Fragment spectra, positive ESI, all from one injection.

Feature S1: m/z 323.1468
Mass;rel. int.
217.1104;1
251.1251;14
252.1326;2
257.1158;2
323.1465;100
Tentative composition C15H24NaO6+. A better scan would help confirm this. Confidence 0.73. tR 4.7 min.
Fragment ions: m/z 323.1465 C15H24NaO6+ precursor; m/z 251.1251 C12H20NaO4+ loss of C3H4O2

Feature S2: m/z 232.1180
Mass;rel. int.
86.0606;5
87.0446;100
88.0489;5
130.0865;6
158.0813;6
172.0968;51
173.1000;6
[M+H]+ of C10H17NO5; best candidate, uncertain: 2-[acetyl(2-acetyloxyethyl)amino]ethyl acetate, CC(=O)OCCN(CCOC(C)=O)C(C)=O. Confidence 0.52. tR 4.7 min.
Chance of each structure for C10H17NO5 [M+H]+: 2-[acetyl(2-acetyloxyethyl)amino]ethyl acetate, CC(=O)OCCN(CCOC(C)=O)C(C)=O (52%); none of these (48%)
Fragment ions: m/z 172.0968 C8H14NO3+ loss of C2H4O2; m/z 158.0813 C7H12NO3+ loss of C3H6O2; m/z 130.0865 C6H12NO2+ loss of C4H6O3; m/z 87.0446 C4H7O2+ loss of C6H11NO3; m/z 86.0606 C4H8NO+ loss of C6H10O4

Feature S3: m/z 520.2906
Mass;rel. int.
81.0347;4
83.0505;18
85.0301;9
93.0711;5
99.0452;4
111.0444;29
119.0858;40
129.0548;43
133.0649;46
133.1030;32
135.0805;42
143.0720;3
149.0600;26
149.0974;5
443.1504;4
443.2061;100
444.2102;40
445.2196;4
C28H42NO8+; most likely C28H38O8 as [M+NH4]+. No structure assigned. Confidence 0.77. tR 4.7 min.
Fragment ions: m/z 443.2061 C25H31O7+ loss of C3H11NO; m/z 149.0974 C10H13O+; m/z 149.0600 C9H9O2+; m/z 135.0805 C9H11O+; m/z 133.0649 C9H9O+; m/z 129.0548 C6H9O3+; m/z 119.0858 C9H11+; m/z 111.0444 C6H7O2+; m/z 93.0711 C7H9+; m/z 81.0347 C5H5O+

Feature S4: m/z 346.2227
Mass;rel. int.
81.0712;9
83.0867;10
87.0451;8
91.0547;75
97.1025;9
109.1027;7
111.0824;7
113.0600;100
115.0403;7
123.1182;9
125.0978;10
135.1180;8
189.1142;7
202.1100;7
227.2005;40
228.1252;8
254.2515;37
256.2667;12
Tentative composition C17H32NO6+. Confidence 0.51. tR 4.7 min.
Chance of each structure for C17H28O6 [M+NH4]+: C=C(C)C(=O)OCCOC(=O)CCCCCCCCCC(=O)O (7%); OCCOCCOCCOCCOCCOCc1ccccc1 (4%); none of these (89%)
Fragment ions: m/z 227.2005 C14H27O2+ loss of C3H5NO4; m/z 135.1180 C10H15+; m/z 123.1182 C9H15+; m/z 115.0403 C5H7O3+; m/z 113.0600 C6H9O2+; m/z 91.0547 C7H7+; m/z 87.0451 C4H7O2+; m/z 83.0867 C6H11+

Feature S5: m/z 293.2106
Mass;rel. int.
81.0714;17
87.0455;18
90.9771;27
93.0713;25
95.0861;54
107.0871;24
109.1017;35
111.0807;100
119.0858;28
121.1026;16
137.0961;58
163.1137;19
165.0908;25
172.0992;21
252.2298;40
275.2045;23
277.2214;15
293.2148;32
Composition C18H29O3+; not identified further. Likely class: Fatty Acyls. A better scan would help confirm this. Confidence 0.98. tR 4.7 min.
Fragment ions: m/z 293.2148 C18H29O3+ precursor; m/z 165.0908 C10H13O2+ loss of C8H16O; m/z 137.0961 C9H13O+ loss of C9H16O2; m/z 119.0858 C9H11+ loss of C9H18O3; m/z 111.0807 C7H11O+ loss of C11H18O2; m/z 109.1017 C8H13+ loss of C10H16O3; m/z 95.0861 C7H11+ loss of C11H18O3

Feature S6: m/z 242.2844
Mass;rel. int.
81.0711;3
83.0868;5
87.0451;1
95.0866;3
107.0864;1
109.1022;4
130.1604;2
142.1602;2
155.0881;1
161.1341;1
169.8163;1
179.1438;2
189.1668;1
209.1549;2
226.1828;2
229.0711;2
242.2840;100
Composition C16H36N+; not identified further. tR 4.7 min.

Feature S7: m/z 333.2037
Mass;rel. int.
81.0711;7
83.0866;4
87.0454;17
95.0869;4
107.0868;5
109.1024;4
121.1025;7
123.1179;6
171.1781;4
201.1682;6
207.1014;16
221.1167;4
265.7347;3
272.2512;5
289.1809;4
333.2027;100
Tentative composition C18H30NaO4+. A better scan would help confirm this. Confidence 0.72. tR 4.8 min.
Fragment ions: m/z 333.2027 C18H30NaO4+ precursor; m/z 221.1167 C13H17O3+ loss of C5H13NaO; m/z 207.1014 C12H15O3+ loss of C6H15NaO; m/z 123.1179 C9H15+; m/z 121.1025 C9H13+; m/z 109.1024 C8H13+; m/z 107.0868 C8H11+; m/z 83.0866 C6H11+; m/z 81.0711 C6H9+

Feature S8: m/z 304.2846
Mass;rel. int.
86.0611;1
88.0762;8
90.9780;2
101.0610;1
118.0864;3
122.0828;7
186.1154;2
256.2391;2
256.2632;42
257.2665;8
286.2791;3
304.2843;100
Tentatively N,N-bis(2-hydroxyethyl)tridecan-1-amine oxide, CCCCCCCCCCCCC[N+]([O-])(CCO)CCO or a related isomer (C17H37NO3, [M+H]+). Likely class: Organonitrogen compounds. Confidence 0.67. tR 4.8 min.
Chance of each structure for C17H37NO3 [M+H]+: N,N-bis(2-hydroxyethyl)tridecan-1-amine oxide, CCCCCCCCCCCCC[N+]([O-])(CCO)CCO (67%); none of these (33%)
Fragment ions: m/z 304.2843 C17H38NO3+ precursor; m/z 256.2632 C16H34NO+ loss of CH4O2; m/z 118.0864 C5H12NO2+ loss of C12H26O; m/z 88.0762 C4H10NO+

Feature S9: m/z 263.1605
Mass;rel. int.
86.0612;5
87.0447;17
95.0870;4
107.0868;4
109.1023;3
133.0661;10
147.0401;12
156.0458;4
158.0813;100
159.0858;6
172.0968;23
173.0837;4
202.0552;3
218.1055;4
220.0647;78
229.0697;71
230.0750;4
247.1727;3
Tentative composition C11H23N2O5+. A better scan would help confirm this. Confidence 0.78. tR 4.8 min.
Fragment ions: m/z 172.0968 C8H14NO3+ loss of C3H9NO2; m/z 158.0813 C7H12NO3+ loss of C4H11NO2; m/z 147.0401 C4H7N2O4+ loss of C7H16O; m/z 133.0661 C9H9O+ loss of C2H14N2O4; m/z 87.0447 C4H7O2+ loss of C7H16N2O3; m/z 86.0612 C4H8NO+ loss of C7H15NO4

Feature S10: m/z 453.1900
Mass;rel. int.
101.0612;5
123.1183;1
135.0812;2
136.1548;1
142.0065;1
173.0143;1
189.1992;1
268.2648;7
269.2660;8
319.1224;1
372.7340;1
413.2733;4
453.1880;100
Tentative composition C24H30NaO7+. A better scan would help confirm this. tR 4.8 min.

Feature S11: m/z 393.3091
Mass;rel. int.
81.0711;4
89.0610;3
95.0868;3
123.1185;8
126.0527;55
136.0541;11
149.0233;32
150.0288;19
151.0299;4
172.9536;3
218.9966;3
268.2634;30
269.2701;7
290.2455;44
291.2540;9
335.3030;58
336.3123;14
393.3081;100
Likely Myristamidopropyl betaine, CCCCCCCCCCCCCC(=O)NCCC[N+](C)(C)CC(=O)[O-] or a close isomer (C21H42N2O3, [M+Na]+). Likely class: Carboxylic acids and derivatives. Confidence 0.77. tR 4.9 min.
Chance of each structure for C21H42N2O3 [M+Na]+: Myristamidopropyl betaine, CCCCCCCCCCCCCC(=O)NCCC[N+](C)(C)CC(=O)[O-] (77%); none of these (23%)
Fragment ions: m/z 393.3081 C21H42N2NaO3+ precursor; m/z 335.3030 C19H40N2NaO+ loss of C2H2O2; m/z 290.2455 C17H33NNaO+ loss of C4H9NO2; m/z 268.2634 C17H34NO+ loss of C4H8NNaO2; m/z 126.0527 C4H9NNaO2+; m/z 81.0711 C6H9+

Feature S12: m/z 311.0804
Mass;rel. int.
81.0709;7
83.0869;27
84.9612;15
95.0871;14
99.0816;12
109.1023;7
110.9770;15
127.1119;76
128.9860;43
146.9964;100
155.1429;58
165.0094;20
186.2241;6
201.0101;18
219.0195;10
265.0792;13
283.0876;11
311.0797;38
Small ions: 109.1023 C8H13+, 81.0709 C6H9+. Formula: undetermined. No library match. tR 4.9 min.

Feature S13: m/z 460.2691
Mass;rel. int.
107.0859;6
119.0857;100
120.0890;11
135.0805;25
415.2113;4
C26H38NO6+; most likely C26H34O6 as [M+NH4]+. No structure assigned. A better scan would help confirm this. Confidence 0.70. tR 4.9 min.
Fragment ions: m/z 415.2113 C24H31O6+ loss of C2H7N; m/z 135.0805 C9H11O+; m/z 119.0857 C9H11+; m/z 107.0859 C8H11+

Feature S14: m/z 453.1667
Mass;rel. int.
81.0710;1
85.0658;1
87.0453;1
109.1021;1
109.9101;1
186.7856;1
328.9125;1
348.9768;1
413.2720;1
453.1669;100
Tentative composition C24H30KO6+. A better scan would help confirm this. tR 4.9 min.

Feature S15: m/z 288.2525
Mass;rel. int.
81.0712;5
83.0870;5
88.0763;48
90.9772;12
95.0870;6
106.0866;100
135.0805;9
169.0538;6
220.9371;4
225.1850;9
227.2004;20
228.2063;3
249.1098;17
Tentatively Lauryl diethanolamide, CCCCCCCCCCCC(=O)N(CCO)CCO or a related isomer (C16H33NO3, [M+H]+). Confidence 0.63. tR 4.9 min.
Chance of each structure for C16H33NO3 [M+H]+: Lauryl diethanolamide, CCCCCCCCCCCC(=O)N(CCO)CCO (63%); none of these (37%)
Fragment ions: m/z 227.2004 C14H27O2+ loss of C2H7NO; m/z 225.1850 C14H25O2+ loss of C2H9NO; m/z 135.0805 C9H11O+ loss of C7H23NO2; m/z 106.0866 C4H12NO2+ loss of C12H22O; m/z 88.0763 C4H10NO+

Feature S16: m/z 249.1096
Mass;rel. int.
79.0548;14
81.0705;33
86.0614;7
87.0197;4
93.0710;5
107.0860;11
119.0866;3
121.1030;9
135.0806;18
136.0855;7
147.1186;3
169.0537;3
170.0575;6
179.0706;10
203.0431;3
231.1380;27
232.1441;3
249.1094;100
Tentative composition C12H18NaO4+. A better scan would help confirm this. Confidence 0.90. tR 4.9 min.
Fragment ions: m/z 249.1094 C12H18NaO4+ precursor; m/z 179.0706 C10H11O3+ loss of C2H7NaO; m/z 170.0575 C8H10O4+•; m/z 135.0806 C9H11O+ loss of C3H7NaO3; m/z 119.0866 C9H11+ loss of C3H7NaO4; m/z 107.0860 C8H11+ loss of C4H7NaO4; m/z 93.0710 C7H9+ loss of C5H9NaO4; m/z 81.0705 C6H9+ loss of C6H9NaO4; m/z 79.0548 C6H7+ loss of C6H11NaO4

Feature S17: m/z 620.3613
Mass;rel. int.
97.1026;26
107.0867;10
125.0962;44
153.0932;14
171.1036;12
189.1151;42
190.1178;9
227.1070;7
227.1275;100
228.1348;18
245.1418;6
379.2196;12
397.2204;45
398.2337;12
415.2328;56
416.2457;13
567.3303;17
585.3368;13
Tentative composition C30H54NO12+. A better scan would help confirm this. Confidence 0.74. tR 4.9 min.
Fragment ions: m/z 415.2328 C21H35O8+; m/z 227.1275 C12H19O4+; m/z 227.1070 C15H15O2+; m/z 189.1151 C12H15NO+•; m/z 125.0962 C8H13O+; m/z 107.0867 C8H11+

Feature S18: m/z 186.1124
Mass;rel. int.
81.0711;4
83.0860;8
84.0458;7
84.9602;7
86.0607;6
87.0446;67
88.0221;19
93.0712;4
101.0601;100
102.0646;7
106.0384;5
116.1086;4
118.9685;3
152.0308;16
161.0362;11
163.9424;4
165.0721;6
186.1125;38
Tentative composition C9H16NO3+. Confidence 0.78. tR 4.9 min.
Fragment ions: m/z 186.1125 C9H16NO3+ precursor; m/z 101.0601 C5H9O2+ loss of C4H7NO; m/z 87.0446 C4H7O2+ loss of C5H9NO; m/z 86.0607 C4H8NO+ loss of C5H8O2; m/z 83.0860 C6H11+ loss of C3H5NO3

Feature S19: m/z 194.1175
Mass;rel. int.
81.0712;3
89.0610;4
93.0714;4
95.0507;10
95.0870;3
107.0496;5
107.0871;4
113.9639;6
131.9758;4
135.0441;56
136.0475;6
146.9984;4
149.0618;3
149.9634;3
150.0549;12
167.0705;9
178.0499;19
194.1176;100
C11H16NO2+; most likely C11H15NO2 as [M+H]+. No structure assigned. A better scan would help confirm this. Confidence 0.86. tR 5.0 min.
Fragment ions: m/z 194.1176 C11H16NO2+ precursor; m/z 150.0549 C8H8NO2+ loss of C3H8; m/z 135.0441 C8H7O2+ loss of C3H9N; m/z 107.0496 C7H7O+ loss of C4H9NO

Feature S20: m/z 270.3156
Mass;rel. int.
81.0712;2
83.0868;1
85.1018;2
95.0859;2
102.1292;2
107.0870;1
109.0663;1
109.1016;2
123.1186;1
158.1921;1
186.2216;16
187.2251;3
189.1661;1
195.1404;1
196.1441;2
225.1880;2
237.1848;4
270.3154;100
Composition C18H40N+; not identified further. tR 5.0 min.

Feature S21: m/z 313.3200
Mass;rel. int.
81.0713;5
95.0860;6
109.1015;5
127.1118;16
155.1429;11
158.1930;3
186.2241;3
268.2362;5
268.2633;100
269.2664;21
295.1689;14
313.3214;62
Neutral losses: C2H7N to 268.2633. Small ions: 95.0860 C7H11+. Candidate ion formulas, none certain: C19H41N2O+, score 0.18. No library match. tR 5.0 min.

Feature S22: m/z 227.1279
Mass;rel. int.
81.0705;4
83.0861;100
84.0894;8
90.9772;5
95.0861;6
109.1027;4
Tentatively 1,6-Bis(acryloyloxy)hexane, C=CC(=O)OCCCCCCOC(=O)C=C or a related isomer (C12H18O4, [M+H]+). Confidence 0.54. tR 5.0 min.
Chance of each structure for C12H18O4 [M+H]+: 1,6-Bis(acryloyloxy)hexane, C=CC(=O)OCCCCCCOC(=O)C=C (47%); (3-methyl-5-prop-2-enoyloxypentyl) prop-2-enoate, C=CC(=O)OCCC(C)CCOC(=O)C=C (8%); 5-prop-2-enoyloxyhexyl prop-2-enoate, C=CC(=O)OCCCCC(C)OC(=O)C=C (4%); 2-prop-2-enoyloxyhexyl prop-2-enoate, C=CC(=O)OCC(CCCC)OC(=O)C=C (4%); none of these (37%)
Fragment ions: m/z 95.0861 C7H11+ loss of C5H8O4; m/z 83.0861 C6H11+ loss of C6H8O4

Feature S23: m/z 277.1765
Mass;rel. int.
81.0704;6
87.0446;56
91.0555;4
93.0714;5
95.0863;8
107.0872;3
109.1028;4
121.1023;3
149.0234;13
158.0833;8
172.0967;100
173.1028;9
Tentative composition C12H25N2O5+. A better scan would help confirm this. Confidence 0.86. tR 5.0 min.
Fragment ions: m/z 172.0967 C8H14NO3+ loss of C4H11NO2; m/z 149.0234 C8H5O3+ loss of C4H20N2O2; m/z 95.0863 C7H11+ loss of C5H14N2O5; m/z 87.0446 C4H7O2+ loss of C8H18N2O3; m/z 81.0704 C6H9+ loss of C6H16N2O5

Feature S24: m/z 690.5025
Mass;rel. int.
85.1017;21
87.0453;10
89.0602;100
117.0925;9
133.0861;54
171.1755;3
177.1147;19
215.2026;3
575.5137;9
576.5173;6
[M+NH4]+ of C33H68O13; best candidate, uncertain: CCCCCCCCCOCCOCCOCCOCCOCCOCCOCCOCCOCCOCCOCCOCCO. Likely class: Organooxygen compounds. Confidence 0.50. tR 5.0 min.
Chance of each structure for C33H68O13 [M+NH4]+: CCCCCCCCCOCCOCCOCCOCCOCCOCCOCCOCCOCCOCCOCCOCCO (50%); none of these (50%)
Fragment ions: m/z 177.1147 C11H15NO+•; m/z 133.0861 C6H13O3+; m/z 89.0602 C4H9O2+; m/z 85.1017 C6H13+

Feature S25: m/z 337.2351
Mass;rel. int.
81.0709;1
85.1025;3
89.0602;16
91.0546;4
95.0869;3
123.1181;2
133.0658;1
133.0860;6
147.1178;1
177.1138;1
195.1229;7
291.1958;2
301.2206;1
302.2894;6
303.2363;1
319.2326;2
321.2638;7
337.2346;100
Tentative composition C18H34NaO4+. A better scan would help confirm this. tR 5.1 min.

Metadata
Organism: Zea mays
MS platform: Q-Exactive
Health: infected
Method: Q-Exactive LC-MS/MS
Study: 3D-Maize I
